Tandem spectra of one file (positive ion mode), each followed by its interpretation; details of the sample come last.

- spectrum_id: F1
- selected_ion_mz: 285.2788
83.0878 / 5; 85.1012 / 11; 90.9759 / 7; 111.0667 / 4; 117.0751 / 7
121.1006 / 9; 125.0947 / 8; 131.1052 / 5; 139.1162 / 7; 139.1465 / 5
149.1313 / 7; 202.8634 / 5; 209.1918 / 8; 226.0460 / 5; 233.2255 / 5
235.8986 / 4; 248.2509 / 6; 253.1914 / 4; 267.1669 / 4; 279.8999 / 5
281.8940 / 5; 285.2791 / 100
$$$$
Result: Ion formula probably C18H37O2+. Retention 8.0 min.

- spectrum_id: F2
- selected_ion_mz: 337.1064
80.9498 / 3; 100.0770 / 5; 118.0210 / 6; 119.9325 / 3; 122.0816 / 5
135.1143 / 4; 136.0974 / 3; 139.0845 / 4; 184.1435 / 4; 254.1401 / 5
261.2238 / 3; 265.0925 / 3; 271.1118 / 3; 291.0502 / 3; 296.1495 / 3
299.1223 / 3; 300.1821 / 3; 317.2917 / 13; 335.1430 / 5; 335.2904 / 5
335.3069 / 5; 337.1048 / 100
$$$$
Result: Ion formula probably C18H18NaO5+. A better scan would help confirm this. Retention 8.0 min.

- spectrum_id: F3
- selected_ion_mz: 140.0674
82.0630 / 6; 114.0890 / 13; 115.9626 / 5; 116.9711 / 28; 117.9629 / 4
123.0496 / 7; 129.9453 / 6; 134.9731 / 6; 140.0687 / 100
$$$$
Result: Ion formula probably C5H11NNaO2+. A better scan would help confirm this. Retention 8.0 min.

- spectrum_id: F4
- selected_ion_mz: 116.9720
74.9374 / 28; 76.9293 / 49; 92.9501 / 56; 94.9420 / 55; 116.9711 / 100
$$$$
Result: Likely inorganic or metal-containing ion. Estimated probability 0.80. Retention 8.1 min.

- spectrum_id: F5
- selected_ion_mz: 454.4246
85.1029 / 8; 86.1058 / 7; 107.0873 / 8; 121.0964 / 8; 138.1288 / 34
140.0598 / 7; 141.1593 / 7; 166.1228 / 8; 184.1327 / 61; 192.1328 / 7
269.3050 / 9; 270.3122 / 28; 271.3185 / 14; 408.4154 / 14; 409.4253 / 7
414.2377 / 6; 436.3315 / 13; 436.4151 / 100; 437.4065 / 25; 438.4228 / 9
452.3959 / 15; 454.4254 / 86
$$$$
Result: Ion formula probably C28H56NO3+. Estimated probability 0.55. Retention 8.2 min.
Assigned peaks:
138.1288 = C9H16N+
166.1228 = C10H16NO+
184.1327 = C10H18NO2+
436.4151 = C28H54NO2+ (H2O lost)
454.4254 = C28H56NO3+ precursor

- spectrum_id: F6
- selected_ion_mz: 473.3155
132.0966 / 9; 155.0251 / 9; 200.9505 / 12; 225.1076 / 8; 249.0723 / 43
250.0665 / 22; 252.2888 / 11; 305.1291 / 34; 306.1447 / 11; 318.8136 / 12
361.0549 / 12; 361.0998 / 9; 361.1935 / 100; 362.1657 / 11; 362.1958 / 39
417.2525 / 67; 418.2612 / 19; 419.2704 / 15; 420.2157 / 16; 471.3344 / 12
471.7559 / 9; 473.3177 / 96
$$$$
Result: Likely formula C29H45O3P ([M+H]+, ion C29H46O3P+). Class: Benzene and substituted derivatives. A better scan would help confirm this. Estimated probability 0.88. Retention 8.2 min.
Chance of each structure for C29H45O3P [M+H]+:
CC(C)(C)c1ccc(OP(C)(=O)Oc2ccc(C(C)(C)C)cc2C(C)(C)C)c(C(C)(C)C)c1, p=0.22
bis(2,4-ditert-butylphenyl) methyl phosphite, COP(Oc1ccc(C(C)(C)C)cc1C(C)(C)C)Oc1ccc(C(C)(C)C)cc1C(C)(C)C, p=0.12
Cc1cc(C(C)(C)C)c(OP(O)Oc2ccc(C(C)(C)C)cc2C(C)(C)C)c(C(C)(C)C)c1, p=0.10
something else, p=0.56
Assigned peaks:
305.1291 = C17H22O3P+ (C12H24 lost)
361.1935 = C21H30O3P+ (C8H16 lost)
417.2525 = C25H38O3P+ (C4H8 lost)
419.2704 = C25H40O3P+ (C4H6 lost)
473.3177 = C29H46O3P+ precursor

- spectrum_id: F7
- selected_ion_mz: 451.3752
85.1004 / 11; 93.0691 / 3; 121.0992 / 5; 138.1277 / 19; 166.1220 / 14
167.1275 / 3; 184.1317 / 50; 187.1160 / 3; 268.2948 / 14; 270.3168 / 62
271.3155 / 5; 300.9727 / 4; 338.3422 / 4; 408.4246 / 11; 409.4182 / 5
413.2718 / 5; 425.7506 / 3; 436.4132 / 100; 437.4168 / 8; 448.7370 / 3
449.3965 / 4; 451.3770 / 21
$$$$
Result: Composition C26H52NaO4+; not identified further. This ion alone may not settle the call. Some main peaks are unassigned, so the spectrum may be mixed. Retention 8.2 min.

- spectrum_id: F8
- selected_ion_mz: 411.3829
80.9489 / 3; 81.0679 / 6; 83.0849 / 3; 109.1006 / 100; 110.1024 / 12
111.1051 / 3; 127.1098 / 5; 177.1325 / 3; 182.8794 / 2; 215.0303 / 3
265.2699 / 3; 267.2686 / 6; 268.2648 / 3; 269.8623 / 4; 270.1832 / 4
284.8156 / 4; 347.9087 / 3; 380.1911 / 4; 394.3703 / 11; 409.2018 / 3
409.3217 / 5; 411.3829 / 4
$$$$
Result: Ion formula probably C26H51O3+. A better scan would help confirm this. Estimated probability 0.87. Retention 8.3 min.
Assigned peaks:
109.1006 = C8H13+
267.2686 = C18H35O+ (C8H16O2 lost)
411.3829 = C26H51O3+ precursor

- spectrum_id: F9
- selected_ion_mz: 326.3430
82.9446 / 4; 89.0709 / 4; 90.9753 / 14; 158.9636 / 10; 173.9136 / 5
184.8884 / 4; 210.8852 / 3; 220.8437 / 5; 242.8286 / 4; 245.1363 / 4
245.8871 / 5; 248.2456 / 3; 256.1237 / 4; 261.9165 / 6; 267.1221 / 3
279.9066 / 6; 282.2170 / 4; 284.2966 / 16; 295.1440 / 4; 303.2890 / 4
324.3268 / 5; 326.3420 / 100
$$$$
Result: Ion formula probably C21H44NO+. Retention 8.3 min.

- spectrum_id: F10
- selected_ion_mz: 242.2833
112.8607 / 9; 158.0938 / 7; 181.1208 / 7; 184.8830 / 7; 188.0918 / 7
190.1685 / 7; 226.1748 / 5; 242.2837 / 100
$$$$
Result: Composition C16H36N+; not identified further. A better scan would help confirm this. Retention 8.4 min.

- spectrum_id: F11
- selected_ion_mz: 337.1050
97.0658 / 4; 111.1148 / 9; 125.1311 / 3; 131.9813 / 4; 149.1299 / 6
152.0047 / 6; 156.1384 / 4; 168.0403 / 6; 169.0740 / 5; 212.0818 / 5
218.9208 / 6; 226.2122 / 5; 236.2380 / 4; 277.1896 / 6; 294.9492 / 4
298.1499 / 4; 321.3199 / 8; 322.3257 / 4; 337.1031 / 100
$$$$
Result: Ion formula probably C18H18NaO5+. A better scan would help confirm this. Retention 8.4 min.

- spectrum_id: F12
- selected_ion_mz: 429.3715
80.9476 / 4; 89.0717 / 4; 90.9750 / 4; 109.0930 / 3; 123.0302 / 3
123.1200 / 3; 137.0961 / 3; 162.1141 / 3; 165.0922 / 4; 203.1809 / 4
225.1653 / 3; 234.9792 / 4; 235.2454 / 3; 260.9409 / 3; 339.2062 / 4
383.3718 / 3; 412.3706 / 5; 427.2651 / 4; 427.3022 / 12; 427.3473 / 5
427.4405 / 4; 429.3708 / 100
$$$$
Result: Ion formula probably C29H49O2+. A better scan would help confirm this. Retention 8.5 min.

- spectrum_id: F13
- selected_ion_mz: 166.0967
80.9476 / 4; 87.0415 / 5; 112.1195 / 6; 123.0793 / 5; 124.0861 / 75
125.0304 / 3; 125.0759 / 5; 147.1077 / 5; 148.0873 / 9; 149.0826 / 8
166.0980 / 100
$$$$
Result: Likely formula C8H11N3O ([M+H]+, ion C8H12N3O+). Estimated probability 0.84. Retention 8.5 min.
Chance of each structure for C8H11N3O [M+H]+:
N-(2,4-diaminophenyl)acetamide, CC(=O)Nc1ccc(N)cc1N, p=0.07
CC(=O)Nc1nc(N)ccc1C (in silico), p=0.04
CC(=O)Nc1ccc(C)c(N)n1 (in silico), p=0.03
CC(=O)Nc1cc(C)cc(N)n1 (in silico), p=0.03
something else, p=0.83
Assigned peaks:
124.0861 = C6H10N3+ (C2H2O lost)
148.0873 = C8H10N3+ (H2O lost)
166.0980 = C8H12N3O+ precursor

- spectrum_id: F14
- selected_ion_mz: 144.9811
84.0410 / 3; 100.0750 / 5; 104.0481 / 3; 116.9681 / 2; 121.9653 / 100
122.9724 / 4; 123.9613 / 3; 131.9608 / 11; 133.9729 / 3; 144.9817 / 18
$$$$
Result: Likely inorganic or metal-containing ion. Estimated probability 0.80. Retention 8.5 min.

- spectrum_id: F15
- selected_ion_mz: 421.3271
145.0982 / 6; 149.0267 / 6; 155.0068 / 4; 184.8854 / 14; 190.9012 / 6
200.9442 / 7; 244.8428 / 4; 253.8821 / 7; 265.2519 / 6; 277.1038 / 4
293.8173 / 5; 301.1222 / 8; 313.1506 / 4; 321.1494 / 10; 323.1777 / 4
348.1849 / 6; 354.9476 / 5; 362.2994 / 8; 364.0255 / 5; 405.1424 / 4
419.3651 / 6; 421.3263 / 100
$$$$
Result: Ion formula probably C24H46NaO4+. This ion alone may not settle the call. Retention 8.6 min.

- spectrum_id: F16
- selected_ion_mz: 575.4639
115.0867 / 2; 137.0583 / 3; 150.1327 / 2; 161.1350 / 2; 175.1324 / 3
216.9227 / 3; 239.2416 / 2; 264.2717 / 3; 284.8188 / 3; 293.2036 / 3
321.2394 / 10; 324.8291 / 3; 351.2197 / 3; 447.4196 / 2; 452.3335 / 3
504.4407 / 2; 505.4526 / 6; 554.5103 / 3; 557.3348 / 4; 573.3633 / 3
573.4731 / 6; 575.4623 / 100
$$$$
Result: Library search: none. Formula: undetermined. Small ions: 115.0867 C5H11N2O+. Retention 8.7 min.

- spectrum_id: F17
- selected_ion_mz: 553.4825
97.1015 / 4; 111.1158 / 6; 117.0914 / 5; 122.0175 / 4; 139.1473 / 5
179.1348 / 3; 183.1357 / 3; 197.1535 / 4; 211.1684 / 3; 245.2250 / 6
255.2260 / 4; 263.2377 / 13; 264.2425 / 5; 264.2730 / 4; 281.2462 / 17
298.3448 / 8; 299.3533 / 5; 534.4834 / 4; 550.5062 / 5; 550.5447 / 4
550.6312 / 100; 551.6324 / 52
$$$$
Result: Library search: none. Formula: undetermined. Small ions: 139.1473 C10H19+, 111.1158 C8H15+. Retention 8.7 min.

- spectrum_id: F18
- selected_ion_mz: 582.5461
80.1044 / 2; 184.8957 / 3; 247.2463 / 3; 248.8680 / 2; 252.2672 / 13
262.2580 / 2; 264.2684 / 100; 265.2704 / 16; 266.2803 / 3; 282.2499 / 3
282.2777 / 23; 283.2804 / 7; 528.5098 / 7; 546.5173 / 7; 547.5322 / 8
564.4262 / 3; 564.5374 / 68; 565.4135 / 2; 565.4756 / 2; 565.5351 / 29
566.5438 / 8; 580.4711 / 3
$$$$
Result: A weak lead: Cer 36:1;O3, C36H71NO4, [M+H]+. A better scan would help confirm this. Estimated probability 0.62. Retention 8.7 min.
Assigned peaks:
252.2672 = C17H34N+
264.2684 = C18H34N+
282.2777 = C18H36NO+
564.5374 = C36H70NO3+ (H2O lost)

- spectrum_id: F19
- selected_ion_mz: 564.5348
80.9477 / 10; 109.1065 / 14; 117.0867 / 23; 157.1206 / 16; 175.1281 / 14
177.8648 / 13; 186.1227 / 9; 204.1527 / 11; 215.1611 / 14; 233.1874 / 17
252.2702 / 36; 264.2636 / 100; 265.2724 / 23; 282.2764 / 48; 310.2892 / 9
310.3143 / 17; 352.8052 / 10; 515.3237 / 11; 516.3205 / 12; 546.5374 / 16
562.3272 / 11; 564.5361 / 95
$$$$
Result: Ion formula probably C36H70NO3+. Some main peaks are unassigned, so the spectrum may be mixed. Retention 8.7 min.

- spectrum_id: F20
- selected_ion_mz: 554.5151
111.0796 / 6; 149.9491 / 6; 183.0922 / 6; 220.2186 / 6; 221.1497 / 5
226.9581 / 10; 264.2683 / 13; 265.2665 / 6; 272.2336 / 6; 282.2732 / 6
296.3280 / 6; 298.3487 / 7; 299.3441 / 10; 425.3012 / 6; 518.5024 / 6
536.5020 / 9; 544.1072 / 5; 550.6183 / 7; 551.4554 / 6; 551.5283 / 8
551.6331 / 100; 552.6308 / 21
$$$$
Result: Ion formula probably C34H68NO4+. Some main peaks are unassigned, so the spectrum may be mixed. Retention 8.8 min.

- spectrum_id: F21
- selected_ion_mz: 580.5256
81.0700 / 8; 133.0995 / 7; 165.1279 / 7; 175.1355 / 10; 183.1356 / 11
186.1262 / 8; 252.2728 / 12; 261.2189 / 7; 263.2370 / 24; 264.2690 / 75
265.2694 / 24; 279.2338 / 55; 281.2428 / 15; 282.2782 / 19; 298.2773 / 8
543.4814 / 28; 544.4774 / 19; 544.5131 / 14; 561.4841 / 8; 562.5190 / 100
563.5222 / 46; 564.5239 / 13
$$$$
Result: A weak lead: Cer 36:2;O3, C36H69NO4, [M+H]+. A better scan would help confirm this. Estimated probability 0.66. Retention 8.8 min.
Assigned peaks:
81.0700 = C6H9+
133.0995 = C10H13+
165.1279 = C11H17O+
186.1262 = C13H16N+
261.2189 = C18H29O+
263.2370 = C18H31O+
264.2690 = C18H34N+
279.2338 = C18H31O2+
282.2782 = C18H36NO+
544.5131 = C36H66NO2+ (2 H2O lost)
562.5190 = C36H68NO3+ (H2O lost)

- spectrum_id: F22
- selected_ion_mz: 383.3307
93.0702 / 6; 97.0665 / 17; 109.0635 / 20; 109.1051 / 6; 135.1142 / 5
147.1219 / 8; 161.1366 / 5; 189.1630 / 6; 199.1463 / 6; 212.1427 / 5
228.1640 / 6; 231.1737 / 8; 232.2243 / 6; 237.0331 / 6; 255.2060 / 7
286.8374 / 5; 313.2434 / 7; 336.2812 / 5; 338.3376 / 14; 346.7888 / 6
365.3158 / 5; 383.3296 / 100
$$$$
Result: Ion formula probably C27H43O+. Retention 8.8 min.

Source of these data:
Organism: Homo sapiens
MS platform: impact
Study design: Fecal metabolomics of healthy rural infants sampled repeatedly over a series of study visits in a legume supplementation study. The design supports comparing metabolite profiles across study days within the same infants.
Sample: material: feces; method: C18 reverse phase, ESI positive, Maxis Impact HD; extract: ethanol-water (9:1); clinical group: healthy; time: day 12
Title: Malawi Legume Study
MassIVE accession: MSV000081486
